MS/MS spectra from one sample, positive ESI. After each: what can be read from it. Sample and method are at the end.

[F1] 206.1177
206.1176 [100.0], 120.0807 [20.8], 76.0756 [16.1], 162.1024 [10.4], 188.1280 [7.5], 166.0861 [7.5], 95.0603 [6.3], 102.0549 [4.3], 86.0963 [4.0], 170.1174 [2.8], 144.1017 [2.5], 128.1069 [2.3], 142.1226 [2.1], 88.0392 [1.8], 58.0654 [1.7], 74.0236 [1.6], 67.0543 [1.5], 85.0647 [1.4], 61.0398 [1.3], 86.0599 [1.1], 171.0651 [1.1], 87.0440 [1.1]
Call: Ion formula probably C12H16NO2+. (p = 0.81). Retention time: 30 s.
Peak formulas, by exact mass: 58.0654 C3H8N+ (C9H8O2 lost) | 67.0543 C5H7+ (C7H9NO2 lost) | 74.0236 C2H4NO2+ (C10H12 lost) | 76.0756 C3H10NO+ (C9H6O lost) | 85.0647 C5H9O+ (C7H7NO lost) | 86.0599 C4H8NO+ (C8H8O lost) | 86.0963 C5H12N+ (C7H4O2 lost) | 87.0440 C4H7O2+ (C8H9N lost) | 88.0392 C3H6NO2+ (C9H10 lost) | 102.0549 C4H8NO2+ (C8H8 lost) | 120.0807 C8H10N+ (C4H6O2 lost) | 166.0861 C9H12NO2+ (C3H4 lost) | 206.1176 precursor

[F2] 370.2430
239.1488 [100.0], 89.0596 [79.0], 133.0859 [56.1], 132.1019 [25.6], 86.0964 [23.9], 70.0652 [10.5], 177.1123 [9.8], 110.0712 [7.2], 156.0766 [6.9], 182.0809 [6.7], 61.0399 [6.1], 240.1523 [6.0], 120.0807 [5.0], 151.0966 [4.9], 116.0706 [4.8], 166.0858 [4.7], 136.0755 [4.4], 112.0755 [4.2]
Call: Ion formula probably C16H36NO8+. This ion alone may not settle the call. (p = 0.53). Retention time: 28 s.
Peak formulas, by exact mass: 70.0652 C4H8N+ | 86.0964 C5H12N+ | 89.0596 C4H9O2+ | 112.0755 C6H10NO+ | 116.0706 C5H10NO2+ | 120.0807 C8H10N+ | 132.1019 C6H14NO2+ | 133.0859 C6H13O3+ | 136.0755 C8H10NO+ | 151.0966 C6H15O4+ | 166.0858 C9H12NO2+ | 177.1123 C8H17O4+ (C8H19NO4 lost) | 182.0809 C9H12NO3+ (C7H24O5 lost) | 239.1488 C10H23O6+ (C6H13NO2 lost)

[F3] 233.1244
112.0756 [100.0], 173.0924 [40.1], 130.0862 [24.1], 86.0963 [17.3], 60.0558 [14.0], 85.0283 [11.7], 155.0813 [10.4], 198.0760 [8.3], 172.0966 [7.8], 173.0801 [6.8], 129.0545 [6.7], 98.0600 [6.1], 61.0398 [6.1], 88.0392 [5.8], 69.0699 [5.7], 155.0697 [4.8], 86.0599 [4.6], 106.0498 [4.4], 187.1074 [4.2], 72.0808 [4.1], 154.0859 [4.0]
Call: Candidate ion formulas, none certain: C8H17N4O4+ 0.59. If right, neutral C8H16N4O4, [M+H]+. Under C8H17N4O4+: fragment formulas: 173.0924 C7H13N2O3+, 155.0813 C7H11N2O2+, 130.0862 C6H12NO2+, 129.0545 C6H9O3+, 112.0756 C6H10NO+, 106.0498 C3H8NO3+, 98.0600 C5H8NO+, 88.0392 C3H6NO2+, 86.0963 C5H12N+, 86.0599 C4H8NO+, 85.0283 C4H5O2+, 72.0808 C4H10N+, 69.0699 C5H9+. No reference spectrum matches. Retention time: 27 s.

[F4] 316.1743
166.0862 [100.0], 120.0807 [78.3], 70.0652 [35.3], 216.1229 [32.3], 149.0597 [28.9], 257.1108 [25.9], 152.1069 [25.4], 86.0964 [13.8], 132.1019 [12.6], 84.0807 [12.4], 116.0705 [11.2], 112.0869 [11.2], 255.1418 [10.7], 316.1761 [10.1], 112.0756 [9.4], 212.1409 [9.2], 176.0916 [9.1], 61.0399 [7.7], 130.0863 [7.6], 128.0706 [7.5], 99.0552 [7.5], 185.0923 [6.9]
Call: Ion formula probably C15H26NO6+. This spectrum alone may not be enough to confirm it. (p = 0.73). Retention time: 29 s.
Peak formulas, by exact mass: 149.0597 C9H9O2+ (C6H17NO4 lost) | 152.1069 C9H14NO+ (C6H12O5 lost) | 166.0862 C9H12NO2+ (C6H14O4 lost) | 176.0916 C7H14NO4+ (C8H12O2 lost) | 216.1229 C10H18NO4+ (C5H8O2 lost) | 316.1761 precursor

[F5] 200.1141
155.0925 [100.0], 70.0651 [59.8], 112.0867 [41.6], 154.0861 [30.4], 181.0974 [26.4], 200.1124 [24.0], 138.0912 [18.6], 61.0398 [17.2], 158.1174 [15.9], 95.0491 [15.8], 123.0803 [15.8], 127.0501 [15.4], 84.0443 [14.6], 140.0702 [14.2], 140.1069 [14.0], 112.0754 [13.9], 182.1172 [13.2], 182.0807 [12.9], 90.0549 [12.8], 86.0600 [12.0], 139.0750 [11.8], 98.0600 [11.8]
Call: Ion formula probably C7H14N5O2+. (p = 0.57). Retention time: 28 s.
Peak formulas, by exact mass: 70.0651 C4H8N+ (C3H6N4O2 lost) | 84.0443 C4H6NO+ (C3H8N4O lost) | 86.0600 C4H8NO+ (C3H6N4O lost) | 90.0549 C3H8NO2+ (C4H6N4 lost) | 98.0600 C5H8NO+ (C2H6N4O lost) | 112.0867 C5H10N3+ (C2H4N2O2 lost) | 127.0501 C5H7N2O2+ (C2H7N3 lost) | 155.0925 C6H11N4O+ (CH3NO lost) | 200.1124 precursor

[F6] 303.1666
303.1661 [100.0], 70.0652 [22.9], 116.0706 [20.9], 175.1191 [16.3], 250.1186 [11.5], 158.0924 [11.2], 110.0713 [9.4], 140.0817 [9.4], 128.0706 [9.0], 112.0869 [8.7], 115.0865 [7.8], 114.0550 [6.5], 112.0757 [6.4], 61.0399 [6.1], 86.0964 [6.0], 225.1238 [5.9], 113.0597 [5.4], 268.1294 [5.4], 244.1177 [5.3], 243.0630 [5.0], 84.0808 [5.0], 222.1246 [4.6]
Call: Ion C12H23N4O5+, likely [M+H]+ of C12H22N4O5; structure open. Likely class: Carboxylic acids and derivatives. (p = 0.81). Retention time: 29 s.
Candidates for C12H22N4O5 [M+H]+, with the chance of each: 13% N=C(N)NCCCC(NC(=O)CCCCC(=O)O)C(=O)O (in silico) | 87% other
Peak formulas, by exact mass: 70.0652 C4H8N+ | 84.0808 C5H10N+ | 86.0964 C5H12N+ | 110.0713 C5H8N3+ (C7H15NO5 lost) | 112.0757 C6H10NO+ (C6H13N3O4 lost) | 112.0869 C5H10N3+ (C7H13NO5 lost) | 113.0597 C6H9O2+ (C6H14N4O3 lost) | 114.0550 C5H8NO2+ (C7H15N3O3 lost) | 115.0865 C5H11N2O+ (C7H12N2O4 lost) | 116.0706 C5H10NO2+ (C7H13N3O3 lost) | 128.0706 C6H10NO2+ (C6H13N3O3 lost) | 140.0817 C6H10N3O+ (C6H13NO4 lost) | 158.0924 C6H12N3O2+ (C6H11NO3 lost) | 175.1191 C6H15N4O2+ (C6H8O3 lost) | 225.1238 C11H17N2O3+ (CH6N2O2 lost) | 244.1177 C11H18NO5+ (CH5N3 lost) | 250.1186 C12H16N3O3+ (2 H2O + NH3 lost) | 268.1294 C12H18N3O4+ (H2O + NH3 lost) | 303.1661 precursor

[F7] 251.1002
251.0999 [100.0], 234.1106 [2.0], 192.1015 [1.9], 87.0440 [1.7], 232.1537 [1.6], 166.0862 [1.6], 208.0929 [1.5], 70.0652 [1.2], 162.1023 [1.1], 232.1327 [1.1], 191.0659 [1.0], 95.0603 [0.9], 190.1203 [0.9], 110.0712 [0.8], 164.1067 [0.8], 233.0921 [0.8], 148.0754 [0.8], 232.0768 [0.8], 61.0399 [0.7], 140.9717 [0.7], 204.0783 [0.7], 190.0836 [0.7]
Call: Composition C10H16N2NaO4+; not identified further. This ion alone may not settle the call. Retention time: 29 s.

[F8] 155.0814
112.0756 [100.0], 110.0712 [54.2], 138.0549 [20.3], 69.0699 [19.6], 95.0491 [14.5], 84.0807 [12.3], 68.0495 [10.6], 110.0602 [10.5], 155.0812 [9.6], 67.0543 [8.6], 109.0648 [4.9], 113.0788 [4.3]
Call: Ion C7H11N2O2+, likely [M+H]+ of C7H10N2O2; structure open. (p = 0.81). Retention time: 29 s.
Peak formulas, by exact mass: 67.0543 C5H7+ (C2H4N2O2 lost) | 68.0495 C4H6N+ (C3H5NO2 lost) | 69.0699 C5H9+ (C2H2N2O2 lost) | 84.0807 C5H10N+ (C2HNO2 lost) | 95.0491 C6H7O+ (CH4N2O lost) | 110.0602 C6H8NO+ (CH3NO lost) | 112.0756 C6H10NO+ (HNCO lost) | 138.0549 C7H8NO2+ (NH3 lost) | 155.0812 precursor

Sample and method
Source given for the study: built environment
MS platform: Q Exactive
Preparation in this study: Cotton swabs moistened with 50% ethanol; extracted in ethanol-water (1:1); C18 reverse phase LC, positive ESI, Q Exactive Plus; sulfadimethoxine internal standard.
Setting: research building
Surface location: door_handle_lab
Extract: 50% ethanol
Material: metal surface swab
Method: C18 positive ESI Q Exactive Plus
Dataset: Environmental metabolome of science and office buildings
